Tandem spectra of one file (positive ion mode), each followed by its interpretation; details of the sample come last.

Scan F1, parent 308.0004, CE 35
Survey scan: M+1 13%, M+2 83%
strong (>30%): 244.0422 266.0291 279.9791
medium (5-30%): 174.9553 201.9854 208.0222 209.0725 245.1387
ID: Likely inorganic or metal-containing ion. This scan alone may not settle the call. (p = 0.78). Observed at 57.0 min.

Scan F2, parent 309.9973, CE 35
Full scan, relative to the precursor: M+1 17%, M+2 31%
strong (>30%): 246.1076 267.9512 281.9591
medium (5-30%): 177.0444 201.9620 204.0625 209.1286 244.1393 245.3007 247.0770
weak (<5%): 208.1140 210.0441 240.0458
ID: Likely inorganic or metal-containing ion. This scan alone may not settle the call. (p = 0.78). Observed at 57.0 min.

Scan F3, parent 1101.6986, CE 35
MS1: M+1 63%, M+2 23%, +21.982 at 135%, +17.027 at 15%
strong (>30%): 665.2874 1083.5554
medium (5-30%): 339.2720 [C13H35N6O4+] 485.2915 486.2283 504.2985 607.2769 647.4071 891.4384 1043.4553
weak (<5%): 391.3372 536.3059 632.3683 745.4108 892.4718 970.6053 988.4467 1073.5515
ID: [M+H]+ of C60H92N8O11; a weak lead is Aureobasidin A, CCC(C)C1NC(=O)C2CCCN2C(=O)C(Cc2ccccc2)N(C)C(=O)C(Cc2ccccc2)NC(=O)C(C(C)C)N(C)C(=O)C(C(C)CC)OC(=O)C(C(C)(C)O)N(C)C(=O)C(CC(C)C)NC(=O)C(C(C)C)N(C)C1=O or something close to it. (p = 0.56). Observed at 57.0 min.
Ranked candidates for C60H92N8O11 [M+H]+: Aureobasidin A, CCC(C)C1NC(=O)C2CCCN2C(=O)C(Cc2ccccc2)N(C)C(=O)C(Cc2ccccc2)NC(=O)C(C(C)C)N(C)C(=O)C(C(C)CC)OC(=O)C(C(C)(C)O)N(C)C(=O)C(CC(C)C)NC(=O)C(C(C)C)N(C)C1=O (0.56); other (0.44)

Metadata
Species named by the depositors: Brassica oleracea var. capitata
Instrument: LTQ-FT (Thermo Fisher Scientific)
This injection: cultivar: YR Tenkuu; tissue: leaf; organism: Brassica oleracea var. capitata
Project: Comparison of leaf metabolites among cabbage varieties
